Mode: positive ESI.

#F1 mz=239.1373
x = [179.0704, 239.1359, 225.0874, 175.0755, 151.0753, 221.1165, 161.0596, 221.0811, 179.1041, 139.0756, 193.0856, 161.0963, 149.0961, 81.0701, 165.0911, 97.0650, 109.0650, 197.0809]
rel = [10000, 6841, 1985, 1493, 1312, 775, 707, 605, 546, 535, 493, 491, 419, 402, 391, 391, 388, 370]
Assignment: Tentative composition C10H20N2NaO3+. Another ion of the same compound would help confirm this. Much of the strong signal is not assigned to this ion. tR 2.0 min.

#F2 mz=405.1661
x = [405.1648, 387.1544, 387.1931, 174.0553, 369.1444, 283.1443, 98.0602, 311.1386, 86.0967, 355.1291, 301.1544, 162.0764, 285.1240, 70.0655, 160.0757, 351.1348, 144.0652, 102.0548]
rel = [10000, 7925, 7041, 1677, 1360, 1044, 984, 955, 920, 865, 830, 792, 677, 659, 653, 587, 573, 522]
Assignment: Tentative composition C20H25N2O7+. (p = 0.53). tR 2.1 min.
Peak formulas, by exact mass: 405.1648 precursor | 387.1544 C20H23N2O6+ (loss of H2O) | 369.1444 C20H21N2O5+ (loss of 2 H2O) | 355.1291 C19H19N2O5+ (loss of CH6O2) | 351.1348 C20H19N2O4+ (loss of 3 H2O) | 311.1386 C18H19N2O3+ (loss of C2H6O4) | 301.1544 C17H21N2O3+ | 285.1240 C16H17N2O3+ | 283.1443 C17H19N2O2+ | 174.0553 C10H8NO2+ | 162.0764 C6H12NO4+ | 160.0757 C10H10NO+ | 144.0652 C6H10NO3+ | 102.0548 C4H8NO2+ | 98.0602 C5H8NO+ | 86.0967 C5H12N+ | 70.0655 C4H8N+

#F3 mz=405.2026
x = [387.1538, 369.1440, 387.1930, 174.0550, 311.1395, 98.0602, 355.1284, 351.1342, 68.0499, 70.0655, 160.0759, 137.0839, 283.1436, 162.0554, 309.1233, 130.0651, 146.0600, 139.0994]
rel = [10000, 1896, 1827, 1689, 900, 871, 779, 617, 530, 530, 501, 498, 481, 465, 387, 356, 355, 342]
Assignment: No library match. Formula: undetermined. Mass differences fit H2O to 387.1930. Small ions: 98.0602 C5H8NO+, 70.0655 C4H8N+, 68.0499 C4H6N+. tR 2.1 min.

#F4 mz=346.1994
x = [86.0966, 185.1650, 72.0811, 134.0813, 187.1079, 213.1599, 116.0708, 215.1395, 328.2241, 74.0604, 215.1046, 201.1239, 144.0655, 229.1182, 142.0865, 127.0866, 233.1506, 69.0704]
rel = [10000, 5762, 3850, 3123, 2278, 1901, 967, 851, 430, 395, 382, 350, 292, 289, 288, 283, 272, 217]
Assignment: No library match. Formula: undetermined. Small ions: 134.0813 C5H12NO3+, 116.0708 C5H10NO2+, 86.0966 C5H12N+, 72.0811 C4H10N+. tR 2.2 min.

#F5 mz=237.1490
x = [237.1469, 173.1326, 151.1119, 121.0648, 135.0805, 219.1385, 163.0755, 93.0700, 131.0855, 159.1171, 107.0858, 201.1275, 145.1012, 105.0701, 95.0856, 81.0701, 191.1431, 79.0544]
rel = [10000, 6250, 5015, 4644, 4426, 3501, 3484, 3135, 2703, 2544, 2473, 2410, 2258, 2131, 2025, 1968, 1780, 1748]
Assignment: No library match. Formula: undetermined. Mass differences fit H2O to 219.1385, 2 H2O to 201.1275, CH2O2 to 191.1431, CH2O2 + H2O to 173.1326. Small ions: 173.1326 C13H17+, 159.1171 C12H15+, 151.1119 C10H15O+, 145.1012 C11H13+, 135.0805 C9H11O+, 131.0855 C10H11+, 121.0648 C8H9O+, 107.0858 C8H11+, 105.0701 C8H9+, 95.0856 C7H11+, 93.0700 C7H9+, 81.0701 C6H9+, 79.0544 C6H7+. tR 2.2 min.

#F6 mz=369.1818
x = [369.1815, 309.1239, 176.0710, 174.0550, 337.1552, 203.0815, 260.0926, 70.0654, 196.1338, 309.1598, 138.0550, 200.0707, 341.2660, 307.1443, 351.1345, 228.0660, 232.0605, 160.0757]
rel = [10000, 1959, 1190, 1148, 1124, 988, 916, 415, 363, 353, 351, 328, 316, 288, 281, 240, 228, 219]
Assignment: Likely formula C21H24N2O4 ([M+H]+, ion C21H25N2O4+). (p = 0.82). tR 2.2 min.
Peak formulas, by exact mass: 369.1815 precursor | 337.1552 C20H21N2O3+ (loss of CH4O) | 309.1598 C19H21N2O2+ (loss of C2H4O2) | 309.1239 C18H17N2O3+ (loss of C3H8O) | 307.1443 C19H19N2O2+ (loss of C2H6O2) | 260.0926 C14H14NO4+ | 232.0605 C12H10NO4+ | 228.0660 C13H10NO3+ | 203.0815 C11H11N2O2+ | 200.0707 C12H10NO2+ | 196.1338 C11H18NO2+ | 176.0710 C10H10NO2+ | 174.0550 C10H8NO2+ | 160.0757 C10H10NO+ | 138.0550 C7H8NO2+ | 70.0654 C4H8N+

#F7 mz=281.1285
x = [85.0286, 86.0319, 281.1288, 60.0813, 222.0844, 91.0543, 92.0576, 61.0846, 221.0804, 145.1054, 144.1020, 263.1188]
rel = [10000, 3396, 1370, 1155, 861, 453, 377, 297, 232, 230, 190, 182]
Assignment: Tentative composition C17H17N2O2+. (p = 0.60). tR 2.2 min.
Peak formulas, by exact mass: 281.1288 precursor | 91.0543 C7H7+ | 85.0286 C4H5O2+ | 60.0813 C3H10N+

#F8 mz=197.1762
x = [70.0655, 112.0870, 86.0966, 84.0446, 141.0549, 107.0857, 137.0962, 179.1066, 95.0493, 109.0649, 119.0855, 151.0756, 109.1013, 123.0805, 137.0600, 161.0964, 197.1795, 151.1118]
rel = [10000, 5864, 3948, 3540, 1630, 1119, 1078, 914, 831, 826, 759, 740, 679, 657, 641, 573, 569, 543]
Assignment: Likely formula C10H20N4 ([M+H]+, ion C10H21N4+). (p = 0.79). tR 2.3 min.
Peak formulas, by exact mass: 112.0870 C5H10N3+ (loss of C5H11N) | 109.1013 C8H13+ (loss of C2H8N4) | 107.0857 C8H11+ (loss of C2H10N4) | 86.0966 C5H12N+ | 70.0655 C4H8N+

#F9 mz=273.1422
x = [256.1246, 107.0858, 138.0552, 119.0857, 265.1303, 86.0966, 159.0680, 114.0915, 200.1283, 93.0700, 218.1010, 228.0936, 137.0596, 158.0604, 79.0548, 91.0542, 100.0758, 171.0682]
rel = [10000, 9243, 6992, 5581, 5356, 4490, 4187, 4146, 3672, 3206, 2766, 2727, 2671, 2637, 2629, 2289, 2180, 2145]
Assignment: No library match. Formula: undetermined. Small ions: 119.0857 C9H11+, 114.0915 C6H12NO+, 107.0858 C8H11+, 100.0758 C5H10NO+, 93.0700 C7H9+, 91.0542 C7H7+, 86.0966 C5H12N+, 79.0548 C6H7+. tR 2.3 min.

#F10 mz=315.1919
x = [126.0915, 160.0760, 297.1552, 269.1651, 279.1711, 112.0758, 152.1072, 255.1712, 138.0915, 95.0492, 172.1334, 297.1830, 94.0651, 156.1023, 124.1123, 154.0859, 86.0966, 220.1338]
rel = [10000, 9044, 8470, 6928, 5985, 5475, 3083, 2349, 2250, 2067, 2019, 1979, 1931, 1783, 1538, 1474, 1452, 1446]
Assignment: Tentative composition C15H27N2O5+. (p = 0.57). tR 2.4 min.
Peak formulas, by exact mass: 279.1711 C15H23N2O3+ (loss of 2 H2O) | 255.1712 C13H23N2O3+ (loss of C2H4O2) | 220.1338 C13H18NO2+ (loss of C2H9NO3) | 172.1334 C9H18NO2+ | 160.0760 C10H10NO+ | 156.1023 C8H14NO2+ | 154.0859 C8H12NO2+ | 152.1072 C9H14NO+ | 138.0915 C8H12NO+ | 126.0915 C7H12NO+ | 124.1123 C8H14N+ | 112.0758 C6H10NO+ | 95.0492 C6H7O+ | 94.0651 C6H8N+ | 86.0966 C5H12N+

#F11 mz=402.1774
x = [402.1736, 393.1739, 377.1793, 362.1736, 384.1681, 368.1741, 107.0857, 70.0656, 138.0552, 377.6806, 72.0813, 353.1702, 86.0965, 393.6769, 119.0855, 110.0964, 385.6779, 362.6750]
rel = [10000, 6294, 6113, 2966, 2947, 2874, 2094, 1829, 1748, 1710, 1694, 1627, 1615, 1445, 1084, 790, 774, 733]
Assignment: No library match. Formula: undetermined. Small ions: 138.0552 C7H8NO2+, 119.0855 C9H11+, 110.0964 C7H12N+, 107.0857 C8H11+, 86.0965 C5H12N+, 72.0813 C4H10N+, 70.0656 C4H8N+. tR 2.4 min.

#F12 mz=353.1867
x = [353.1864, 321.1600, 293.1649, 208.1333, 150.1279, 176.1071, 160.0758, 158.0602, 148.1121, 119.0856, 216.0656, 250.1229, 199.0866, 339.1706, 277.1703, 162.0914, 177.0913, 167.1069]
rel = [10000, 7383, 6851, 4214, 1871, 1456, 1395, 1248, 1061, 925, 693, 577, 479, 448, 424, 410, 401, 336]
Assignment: Likely formula C21H24N2O3 ([M+H]+, ion C21H25N2O3+). (p = 0.89). tR 2.4 min.
Chance of each structure for C21H24N2O3 [M+H]+: CCC1=CC2CN3CCC4(O)C(=Nc5ccccc54)C(C(=O)OC)(C2)C13 (0.07) | CC=C1CC2CN3CCC4(Nc5ccccc5C4=O)C(C(=O)OC)(C2)C13 (in silico) (0.03) | CCC1=CC2CN3CCC4(C(=O)Nc5ccccc54)C(C(=O)OC)(C2)C13 (in silico) (0.03) | none of these (0.87)
Peak formulas, by exact mass: 353.1864 precursor | 339.1706 C20H23N2O3+ (loss of CH2) | 321.1600 C20H21N2O2+ (loss of CH4O) | 293.1649 C19H21N2O+ (loss of C2H4O2) | 277.1703 C19H21N2+ (loss of C2H4O3) | 250.1229 C17H16NO+ | 216.0656 C12H10NO3+ | 208.1333 C12H18NO2+ | 199.0866 C12H11N2O+ | 177.0913 C11H13O2+ | 176.1071 C11H14NO+ | 167.1069 C10H15O2+ | 162.0914 C10H12NO+ | 160.0758 C10H10NO+ | 158.0602 C10H8NO+ | 150.1279 C10H16N+ | 148.1121 C10H14N+ | 119.0856 C9H11+

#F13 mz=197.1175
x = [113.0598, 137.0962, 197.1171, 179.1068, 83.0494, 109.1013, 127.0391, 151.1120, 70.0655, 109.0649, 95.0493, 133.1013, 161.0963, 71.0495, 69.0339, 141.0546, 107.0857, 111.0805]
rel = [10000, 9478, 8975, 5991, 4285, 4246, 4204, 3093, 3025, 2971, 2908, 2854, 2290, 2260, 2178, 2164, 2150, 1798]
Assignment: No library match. Formula: undetermined. Mass differences fit H2O to 179.1068, 2 H2O to 161.0963, CH2O2 to 151.1120, C2H4O2 to 137.0962. Small ions: 151.1120 C10H15O+, 141.0546 C7H9O3+, 137.0962 C9H13O+, 127.0391 C6H7O3+, 113.0598 C6H9O2+, 111.0805 C7H11O+, 109.1013 C8H13+, 109.0649 C7H9O+, 107.0857 C8H11+, 95.0493 C6H7O+, 83.0494 C5H7O+, 71.0495 C4H7O+, 69.0339 C4H5O+. tR 2.4 min.

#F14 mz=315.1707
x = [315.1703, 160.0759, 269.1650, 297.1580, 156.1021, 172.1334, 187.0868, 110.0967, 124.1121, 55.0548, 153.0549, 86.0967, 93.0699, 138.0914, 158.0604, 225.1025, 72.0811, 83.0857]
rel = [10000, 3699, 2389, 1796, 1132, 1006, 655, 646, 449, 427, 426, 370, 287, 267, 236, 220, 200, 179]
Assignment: Likely formula C18H22N2O3 ([M+H]+, ion C18H23N2O3+). (p = 0.82). tR 2.4 min.
Peak formulas, by exact mass: 315.1703 precursor | 269.1650 C17H21N2O+ (loss of CH2O2) | 225.1025 C14H13N2O+ (loss of C4H10O2) | 187.0868 C11H11N2O+ | 172.1334 C9H18NO2+ | 160.0759 C10H10NO+ | 158.0604 C10H8NO+ | 156.1021 C8H14NO2+ | 153.0549 C8H9O3+ | 138.0914 C8H12NO+ | 124.1121 C8H14N+ | 110.0967 C7H12N+ | 93.0699 C7H9+ | 86.0967 C5H12N+ | 83.0857 C6H11+ | 72.0811 C4H10N+ | 55.0548 C4H7+

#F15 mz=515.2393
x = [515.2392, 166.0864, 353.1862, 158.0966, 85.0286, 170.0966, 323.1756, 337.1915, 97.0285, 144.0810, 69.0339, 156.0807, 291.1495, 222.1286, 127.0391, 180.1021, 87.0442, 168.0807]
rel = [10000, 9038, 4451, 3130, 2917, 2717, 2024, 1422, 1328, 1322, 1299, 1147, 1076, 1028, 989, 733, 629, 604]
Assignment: Tentatively CC=C1CN2C3CC1C(COC1OC(CO)C(O)C(O)C1O)(C(=O)OC)C2Cc1c3[nH]c2ccccc12 or a related isomer (C27H34N2O8, [M+H]+). (p = 0.53). tR 2.4 min.
Chance of each structure for C27H34N2O8 [M+H]+: CC=C1CN2C3CC1C(COC1OC(CO)C(O)C(O)C1O)(C(=O)OC)C2Cc1c3[nH]c2ccccc12 (0.53) | none of these (0.47)
Peak formulas, by exact mass: 515.2392 precursor | 353.1862 C21H25N2O3+ | 337.1915 C21H25N2O2+ | 323.1756 C20H23N2O2+ | 291.1495 C19H19N2O+ | 222.1286 C16H16N+ | 180.1021 C10H14NO2+ | 170.0966 C12H12N+ | 168.0807 C12H10N+ | 166.0864 C9H12NO2+ | 158.0966 C11H12N+ | 156.0807 C11H10N+ | 144.0810 C10H10N+ | 127.0391 C6H7O3+ | 97.0285 C5H5O2+ | 87.0442 C4H7O2+ | 85.0286 C4H5O2+ | 69.0339 C4H5O+

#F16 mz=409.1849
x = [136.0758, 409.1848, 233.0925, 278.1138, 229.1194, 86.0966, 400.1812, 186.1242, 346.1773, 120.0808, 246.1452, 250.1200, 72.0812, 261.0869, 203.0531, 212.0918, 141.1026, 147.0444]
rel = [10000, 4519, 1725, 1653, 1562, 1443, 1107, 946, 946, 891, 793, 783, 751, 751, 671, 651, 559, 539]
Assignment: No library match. Formula: undetermined. Small ions: 141.1026 C7H13N2O+, 136.0758 C8H10NO+, 120.0808 C8H10N+, 86.0966 C5H12N+, 72.0812 C4H10N+. tR 2.5 min.

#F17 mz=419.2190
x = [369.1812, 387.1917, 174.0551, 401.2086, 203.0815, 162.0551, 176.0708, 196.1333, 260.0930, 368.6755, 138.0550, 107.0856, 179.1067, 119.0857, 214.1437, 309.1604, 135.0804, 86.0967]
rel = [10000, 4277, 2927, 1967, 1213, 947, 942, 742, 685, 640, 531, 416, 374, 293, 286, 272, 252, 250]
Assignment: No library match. Ranked ion formulas (unconfirmed): C22H31N2O6+ 0.30. Mass differences fit H2O to 401.2086, CH4O to 387.1917. Small ions: 138.0550 C7H8NO2+. tR 2.5 min.

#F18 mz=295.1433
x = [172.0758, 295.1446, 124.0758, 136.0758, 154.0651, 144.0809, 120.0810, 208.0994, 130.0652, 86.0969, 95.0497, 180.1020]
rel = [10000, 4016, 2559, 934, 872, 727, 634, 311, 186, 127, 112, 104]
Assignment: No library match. Ranked ion formulas (unconfirmed): C18H19N2O2+ 0.47. Small ions: 144.0809 C10H10N+, 136.0758 C8H10NO+, 124.0758 C7H10NO+, 120.0810 C8H10N+. tR 2.5 min.

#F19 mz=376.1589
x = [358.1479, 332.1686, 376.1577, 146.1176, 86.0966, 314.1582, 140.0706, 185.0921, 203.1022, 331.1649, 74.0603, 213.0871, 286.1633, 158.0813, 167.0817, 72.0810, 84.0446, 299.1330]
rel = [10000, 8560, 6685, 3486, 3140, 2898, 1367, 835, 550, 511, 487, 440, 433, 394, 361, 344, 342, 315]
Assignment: Ion formula C19H23N2O6+; adduct and structure open. What was isolated is the M+1 isotope of that ion. tR 2.5 min.

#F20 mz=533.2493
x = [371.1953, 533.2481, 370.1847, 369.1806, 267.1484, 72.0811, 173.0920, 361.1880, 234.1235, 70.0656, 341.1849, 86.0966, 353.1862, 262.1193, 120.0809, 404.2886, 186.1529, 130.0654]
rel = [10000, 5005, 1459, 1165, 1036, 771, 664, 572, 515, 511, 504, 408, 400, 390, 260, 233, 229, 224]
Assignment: Tentative composition C27H37N2O9+. (p = 0.55). tR 2.5 min.
Peak formulas, by exact mass: 533.2481 precursor | 371.1953 C18H29NO7+• | 369.1806 C21H25N2O4+ | 353.1862 C21H25N2O3+ | 267.1484 C17H19N2O+ | 173.0920 C7H13N2O3+ | 86.0966 C5H12N+ | 72.0811 C4H10N+ | 70.0656 C4H8N+

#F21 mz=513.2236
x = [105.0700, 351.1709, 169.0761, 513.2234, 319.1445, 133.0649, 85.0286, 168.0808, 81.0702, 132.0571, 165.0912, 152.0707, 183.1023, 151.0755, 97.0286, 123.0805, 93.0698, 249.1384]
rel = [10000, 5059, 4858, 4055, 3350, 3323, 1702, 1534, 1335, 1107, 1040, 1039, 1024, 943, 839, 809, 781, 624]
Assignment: Tentative composition C27H33N2O8+. (p = 0.69). tR 2.6 min.
Peak formulas, by exact mass: 513.2234 precursor | 351.1709 C21H23N2O3+ | 319.1445 C20H19N2O2+ | 249.1384 C17H17N2+ | 183.1023 C10H15O3+ | 169.0761 C11H9N2+ | 168.0808 C12H10N+ | 165.0912 C10H13O2+ | 152.0707 C8H10NO2+ | 151.0755 C9H11O2+ | 133.0649 C9H9O+ | 132.0571 C9H8O+• | 123.0805 C8H11O+ | 105.0700 C8H9+ | 97.0286 C5H5O2+ | 93.0698 C7H9+ | 85.0286 C4H5O2+ | 81.0702 C6H9+

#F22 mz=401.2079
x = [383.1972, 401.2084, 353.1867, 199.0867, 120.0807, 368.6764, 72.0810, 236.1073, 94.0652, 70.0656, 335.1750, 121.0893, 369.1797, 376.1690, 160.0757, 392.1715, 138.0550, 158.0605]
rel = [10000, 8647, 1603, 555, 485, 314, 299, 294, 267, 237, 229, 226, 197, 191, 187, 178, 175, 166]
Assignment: Tentative composition C22H29N2O5+. (p = 0.69). tR 2.6 min.
Peak formulas, by exact mass: 401.2084 precursor | 383.1972 C22H27N2O4+ (loss of H2O) | 353.1867 C21H25N2O3+ (loss of CH4O2) | 199.0867 C12H11N2O+ | 120.0807 C8H10N+

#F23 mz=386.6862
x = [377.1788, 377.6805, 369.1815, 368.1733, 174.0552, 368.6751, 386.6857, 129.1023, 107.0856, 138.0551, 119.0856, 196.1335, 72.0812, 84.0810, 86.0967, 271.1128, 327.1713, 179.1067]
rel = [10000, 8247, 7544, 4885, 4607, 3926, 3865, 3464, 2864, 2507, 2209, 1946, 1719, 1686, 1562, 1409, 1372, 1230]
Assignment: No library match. Formula: undetermined. Mass differences fit H2O to 368.6751. Small ions: 138.0551 C7H8NO2+, 129.1023 C6H13N2O+, 119.0856 C9H11+, 107.0856 C8H11+, 86.0967 C5H12N+, 84.0810 C5H10N+, 72.0812 C4H10N+. tR 2.6 min.

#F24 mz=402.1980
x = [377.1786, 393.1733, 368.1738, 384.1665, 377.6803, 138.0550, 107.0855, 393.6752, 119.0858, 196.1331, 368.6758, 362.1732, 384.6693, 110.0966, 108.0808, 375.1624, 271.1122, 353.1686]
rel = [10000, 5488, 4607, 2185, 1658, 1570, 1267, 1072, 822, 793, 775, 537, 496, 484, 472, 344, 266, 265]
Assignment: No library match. Formula: undetermined. Small ions: 138.0550 C7H8NO2+, 119.0858 C9H11+, 107.0855 C8H11+. tR 2.7 min.

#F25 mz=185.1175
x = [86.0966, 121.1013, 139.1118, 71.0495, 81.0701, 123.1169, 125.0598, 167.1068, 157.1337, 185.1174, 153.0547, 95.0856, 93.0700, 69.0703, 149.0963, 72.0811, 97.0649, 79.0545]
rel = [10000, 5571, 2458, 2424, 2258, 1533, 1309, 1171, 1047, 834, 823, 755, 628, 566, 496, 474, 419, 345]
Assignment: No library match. Formula: undetermined. Mass differences fit H2O to 167.1068, CH2O2 to 139.1118. Small ions: 167.1068 C10H15O2+, 139.1118 C9H15O+, 125.0598 C7H9O2+, 123.1169 C9H15+, 95.0856 C7H11+, 93.0700 C7H9+, 81.0701 C6H9+, 71.0495 C4H7O+, 69.0703 C5H9+. tR 2.7 min.

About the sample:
Source given for the study: environmental samples
Instrument: Q Exactive
Method: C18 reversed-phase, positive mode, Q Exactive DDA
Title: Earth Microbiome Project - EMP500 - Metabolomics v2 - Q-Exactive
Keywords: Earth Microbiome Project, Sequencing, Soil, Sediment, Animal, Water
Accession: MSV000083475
